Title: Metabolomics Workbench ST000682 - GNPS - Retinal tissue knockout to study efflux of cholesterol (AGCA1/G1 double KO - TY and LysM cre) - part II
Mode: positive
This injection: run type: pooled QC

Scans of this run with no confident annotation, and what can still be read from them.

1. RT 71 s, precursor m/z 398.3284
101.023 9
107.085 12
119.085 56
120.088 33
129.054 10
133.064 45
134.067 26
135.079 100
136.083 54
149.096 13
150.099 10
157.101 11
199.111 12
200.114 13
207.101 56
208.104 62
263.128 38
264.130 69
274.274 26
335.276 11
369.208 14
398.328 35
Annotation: Tentative composition C23H44NO4+.
Peak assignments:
101.023 = C4H5O3+
107.085 = C8H11+
119.085 = C9H11+
129.054 = C6H9O3+
133.064 = C9H9O+
135.079 = C9H11O+
149.096 = C10H13O+
157.101 = C12H13+
199.111 = C14H15O+
207.101 = C12H15O3+
274.274 = C16H36NO2+
398.328 = precursor

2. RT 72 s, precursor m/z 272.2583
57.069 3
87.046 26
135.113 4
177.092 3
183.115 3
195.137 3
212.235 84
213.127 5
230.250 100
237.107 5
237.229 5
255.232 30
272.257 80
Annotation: Tentative composition C16H34NO2+. The call may need more than this one scan.

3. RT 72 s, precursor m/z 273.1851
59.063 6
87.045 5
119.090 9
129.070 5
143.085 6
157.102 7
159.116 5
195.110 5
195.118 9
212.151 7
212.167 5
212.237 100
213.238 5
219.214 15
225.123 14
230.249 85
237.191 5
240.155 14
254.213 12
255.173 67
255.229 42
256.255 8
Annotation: Mass differences fit H2O to 255.173. By mass alone: 129.070 C10H9+, 87.045 C4H7O2+.

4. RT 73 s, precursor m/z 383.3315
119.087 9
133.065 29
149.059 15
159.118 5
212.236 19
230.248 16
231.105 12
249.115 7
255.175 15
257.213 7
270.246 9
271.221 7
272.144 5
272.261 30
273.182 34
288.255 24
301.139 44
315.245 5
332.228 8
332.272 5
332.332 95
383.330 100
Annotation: Tentative composition C27H43O+. Much of the strong signal is not assigned to this ion.

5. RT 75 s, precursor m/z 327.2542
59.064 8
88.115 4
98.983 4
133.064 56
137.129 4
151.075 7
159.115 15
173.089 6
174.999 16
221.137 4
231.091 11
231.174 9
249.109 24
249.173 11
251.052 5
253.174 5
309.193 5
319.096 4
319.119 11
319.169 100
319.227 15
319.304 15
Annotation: Tentative composition C19H35O4+. The call may need more than this one scan. Much of the strong signal is not assigned to this ion.

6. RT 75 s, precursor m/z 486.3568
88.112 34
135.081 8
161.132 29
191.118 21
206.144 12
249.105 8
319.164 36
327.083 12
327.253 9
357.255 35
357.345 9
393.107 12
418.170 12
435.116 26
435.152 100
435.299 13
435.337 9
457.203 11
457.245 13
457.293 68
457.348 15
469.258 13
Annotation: By mass alone: 161.132 C12H17+, 135.081 C9H11O+, 88.112 C5H14N+.

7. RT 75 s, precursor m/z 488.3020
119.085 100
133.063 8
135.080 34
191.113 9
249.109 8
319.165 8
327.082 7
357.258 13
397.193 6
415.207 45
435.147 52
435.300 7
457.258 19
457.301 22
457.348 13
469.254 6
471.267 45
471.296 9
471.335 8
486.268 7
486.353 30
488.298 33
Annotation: Mass differences fit CH5N to 457.258. By mass alone: 119.085 C9H11+.

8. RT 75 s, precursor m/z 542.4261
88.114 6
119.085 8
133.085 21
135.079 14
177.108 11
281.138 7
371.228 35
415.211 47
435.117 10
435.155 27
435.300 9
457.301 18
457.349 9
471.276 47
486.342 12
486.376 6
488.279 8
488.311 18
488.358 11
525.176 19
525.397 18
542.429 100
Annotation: Tentative composition C27H60NO9+. The call may need more than this one scan. Much of the strong signal is not assigned to this ion.

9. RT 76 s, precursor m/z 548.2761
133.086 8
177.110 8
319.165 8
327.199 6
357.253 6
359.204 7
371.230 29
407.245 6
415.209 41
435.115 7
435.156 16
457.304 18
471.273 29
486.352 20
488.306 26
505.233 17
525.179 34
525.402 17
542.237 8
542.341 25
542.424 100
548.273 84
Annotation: Tentative composition C27H44NNaO7P+. The call may need more than this one scan.

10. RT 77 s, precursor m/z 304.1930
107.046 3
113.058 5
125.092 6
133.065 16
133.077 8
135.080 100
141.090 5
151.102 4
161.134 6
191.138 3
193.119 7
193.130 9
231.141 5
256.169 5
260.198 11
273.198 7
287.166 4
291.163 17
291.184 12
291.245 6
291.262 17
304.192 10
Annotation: Formula candidates: C18H26NO3+ 0.21; C15H30NO3S+ 0.09.

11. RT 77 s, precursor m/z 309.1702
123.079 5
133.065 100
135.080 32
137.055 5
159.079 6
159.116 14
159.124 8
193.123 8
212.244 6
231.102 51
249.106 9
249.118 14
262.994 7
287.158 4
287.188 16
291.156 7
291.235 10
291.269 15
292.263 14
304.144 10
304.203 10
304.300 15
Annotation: C17H25O5+; most likely C17H24O5 as [M+H]+. No structure assigned.
Peak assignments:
133.065 = C9H9O+
135.080 = C9H11O+
159.116 = C12H15+
193.123 = C12H17O2+
231.102 = C14H15O3+

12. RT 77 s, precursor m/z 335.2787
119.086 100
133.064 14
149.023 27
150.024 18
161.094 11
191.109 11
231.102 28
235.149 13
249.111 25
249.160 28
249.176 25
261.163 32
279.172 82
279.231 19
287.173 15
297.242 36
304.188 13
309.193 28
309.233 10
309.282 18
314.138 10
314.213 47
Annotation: By mass alone: 119.086 C9H11+.

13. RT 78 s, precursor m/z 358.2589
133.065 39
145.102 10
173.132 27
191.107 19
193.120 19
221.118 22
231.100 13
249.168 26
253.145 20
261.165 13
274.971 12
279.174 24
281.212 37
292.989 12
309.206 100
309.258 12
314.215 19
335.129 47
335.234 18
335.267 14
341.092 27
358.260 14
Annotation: Tentative composition C19H36NO5+. Much of the strong signal is not assigned to this ion.

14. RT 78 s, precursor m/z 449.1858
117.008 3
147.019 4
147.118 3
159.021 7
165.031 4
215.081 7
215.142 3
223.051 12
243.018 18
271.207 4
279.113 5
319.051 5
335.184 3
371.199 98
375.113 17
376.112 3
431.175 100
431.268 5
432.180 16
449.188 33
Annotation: Formula candidates: C22H30N2O6P+ 0.19. Mass differences fit H2O to 431.175.

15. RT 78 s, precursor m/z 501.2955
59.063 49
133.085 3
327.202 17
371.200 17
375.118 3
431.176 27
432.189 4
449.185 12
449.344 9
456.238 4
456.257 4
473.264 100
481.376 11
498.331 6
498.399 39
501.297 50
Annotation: Ion formula C24H47NaO7P+; adduct and structure open. Another ion of the same compound would help confirm this. Much of the strong signal is not assigned to this ion.

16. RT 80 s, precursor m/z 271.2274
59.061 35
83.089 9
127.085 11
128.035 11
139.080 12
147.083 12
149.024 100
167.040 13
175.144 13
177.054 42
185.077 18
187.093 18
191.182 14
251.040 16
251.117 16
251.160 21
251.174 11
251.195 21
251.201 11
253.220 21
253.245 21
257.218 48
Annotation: Tentative composition C16H31O3+. Much of the strong signal is not assigned to this ion.

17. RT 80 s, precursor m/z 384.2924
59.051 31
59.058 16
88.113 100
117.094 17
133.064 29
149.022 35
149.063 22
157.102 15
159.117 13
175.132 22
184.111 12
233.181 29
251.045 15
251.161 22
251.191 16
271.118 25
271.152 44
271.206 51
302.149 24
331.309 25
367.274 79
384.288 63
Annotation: By mass alone: 159.117 C12H15+, 157.102 C12H13+, 88.113 C5H14N+.

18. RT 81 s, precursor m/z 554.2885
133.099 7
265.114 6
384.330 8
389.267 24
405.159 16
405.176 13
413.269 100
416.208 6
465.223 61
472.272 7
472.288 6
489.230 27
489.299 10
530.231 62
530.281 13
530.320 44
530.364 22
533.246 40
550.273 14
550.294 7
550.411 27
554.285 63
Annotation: Mass differences fit C2H8NO4P to 413.269.

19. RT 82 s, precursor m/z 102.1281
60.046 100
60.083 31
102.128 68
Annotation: Tentative composition C6H16N+. Much of the strong signal is not assigned to this ion.

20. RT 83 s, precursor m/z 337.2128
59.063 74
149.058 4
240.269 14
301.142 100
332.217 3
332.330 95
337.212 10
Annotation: Likely metal adduct ion.

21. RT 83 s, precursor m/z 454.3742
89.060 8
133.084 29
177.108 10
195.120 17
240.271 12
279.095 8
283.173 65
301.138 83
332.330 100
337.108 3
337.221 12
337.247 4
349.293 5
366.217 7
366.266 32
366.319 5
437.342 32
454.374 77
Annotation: Tentative composition C23H52NO7+.

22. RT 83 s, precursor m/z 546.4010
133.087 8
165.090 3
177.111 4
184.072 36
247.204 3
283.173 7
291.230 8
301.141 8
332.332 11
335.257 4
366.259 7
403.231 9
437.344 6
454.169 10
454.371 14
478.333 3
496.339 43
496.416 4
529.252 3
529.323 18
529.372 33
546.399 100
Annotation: Mass differences fit NH3 to 529.372. By mass alone: 133.087 C6H13O3+.
